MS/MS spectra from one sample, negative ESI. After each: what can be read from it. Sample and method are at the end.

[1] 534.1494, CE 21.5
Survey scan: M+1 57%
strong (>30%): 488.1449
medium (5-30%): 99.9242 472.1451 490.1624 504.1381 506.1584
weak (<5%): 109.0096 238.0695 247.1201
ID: No formula scored well. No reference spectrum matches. It comes off at 4.3 min.

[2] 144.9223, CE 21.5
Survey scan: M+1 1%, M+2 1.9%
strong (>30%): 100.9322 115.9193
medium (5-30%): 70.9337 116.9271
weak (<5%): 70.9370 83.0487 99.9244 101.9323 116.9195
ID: Reads as inorganic or metal-containing ion. It comes off at 4.3 min.

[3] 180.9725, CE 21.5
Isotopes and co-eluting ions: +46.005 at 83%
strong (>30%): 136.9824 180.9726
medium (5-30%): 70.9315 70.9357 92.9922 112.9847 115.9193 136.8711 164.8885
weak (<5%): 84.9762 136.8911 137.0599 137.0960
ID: Reads as inorganic or metal-containing ion. It comes off at 4.3 min.

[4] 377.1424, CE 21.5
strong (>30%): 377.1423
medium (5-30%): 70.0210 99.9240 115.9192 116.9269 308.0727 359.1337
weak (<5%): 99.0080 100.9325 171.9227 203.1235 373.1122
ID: Probably not a sample metabolite as such: iron adduct ion, FeC16H32NO3Cl-. It comes off at 4.3 min.

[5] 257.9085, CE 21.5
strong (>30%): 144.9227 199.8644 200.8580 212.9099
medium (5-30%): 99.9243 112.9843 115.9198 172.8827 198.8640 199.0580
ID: Reads as inorganic or metal-containing ion. It comes off at 4.3 min.

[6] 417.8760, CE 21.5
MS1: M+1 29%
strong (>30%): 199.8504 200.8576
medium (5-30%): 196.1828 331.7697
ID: Reads as inorganic or metal-containing ion. It comes off at 4.3 min.

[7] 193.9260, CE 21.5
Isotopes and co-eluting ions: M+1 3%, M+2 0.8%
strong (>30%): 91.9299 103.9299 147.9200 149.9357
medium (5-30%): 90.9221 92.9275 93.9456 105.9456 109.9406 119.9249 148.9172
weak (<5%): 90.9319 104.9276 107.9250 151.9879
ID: Reads as inorganic or metal-containing ion. It comes off at 4.3 min.

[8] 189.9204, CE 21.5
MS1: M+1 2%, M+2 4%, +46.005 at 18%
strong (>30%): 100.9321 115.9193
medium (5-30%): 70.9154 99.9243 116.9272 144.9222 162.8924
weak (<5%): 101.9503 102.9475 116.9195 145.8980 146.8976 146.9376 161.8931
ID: Reads as inorganic or metal-containing ion. It comes off at 4.3 min.

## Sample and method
Organism or sample type: Solanum lycopersicum
Acquired on: Thermo Q Exactive Plus Orbitrap
Preparation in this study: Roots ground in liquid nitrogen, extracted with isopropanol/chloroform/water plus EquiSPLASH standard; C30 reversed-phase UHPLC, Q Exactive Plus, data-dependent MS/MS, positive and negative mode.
Method: C30 reversed phase, negative mode
Treatment: hypoxia (48 h waterlogging)
Strain: Moneymaker
Extract: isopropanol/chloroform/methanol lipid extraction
Material: roots
Dataset: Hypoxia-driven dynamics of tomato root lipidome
